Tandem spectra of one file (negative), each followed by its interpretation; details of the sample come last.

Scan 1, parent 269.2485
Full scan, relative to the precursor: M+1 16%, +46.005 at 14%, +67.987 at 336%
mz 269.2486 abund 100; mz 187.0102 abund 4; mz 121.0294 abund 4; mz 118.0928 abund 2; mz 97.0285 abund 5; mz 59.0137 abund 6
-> Tentative composition C17H33O2-. RT = 21.9 min CE 30.

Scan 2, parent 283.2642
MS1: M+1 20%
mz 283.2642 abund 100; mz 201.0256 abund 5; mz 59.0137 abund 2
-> Ion formula C18H35O2-; adduct and structure open. RT = 21.9 min CE 30.

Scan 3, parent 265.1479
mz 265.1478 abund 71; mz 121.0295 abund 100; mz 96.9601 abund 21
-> Tentative composition C12H25O4S-. The spectrum may be mixed. RT = 21.9 min CE 30.

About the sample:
Sample origin: Mus musculus
MS platform: Thermo Q Exactive Plus Orbitrap
Study design: Mouse N2A cells lacking Piezo1 were transfected with an empty tdTomato vector (mock), TMEM120A or TMEM120B. Lipid profiles were compared to test whether TMEM120A changes cellular lipid content, which could explain its inhibition of PIEZO2 channels.
Sample: strain: N2A Piezo1 knockout cell line; time: 48 hours after transfection; material: Neuro2A cells; method: negative ionization, reversed phase lipidomics; chromatography: Reversed phase; Agilent InfinityLab Poroshell 120 EC-C18 (100 x 3mm,2.7um)
Data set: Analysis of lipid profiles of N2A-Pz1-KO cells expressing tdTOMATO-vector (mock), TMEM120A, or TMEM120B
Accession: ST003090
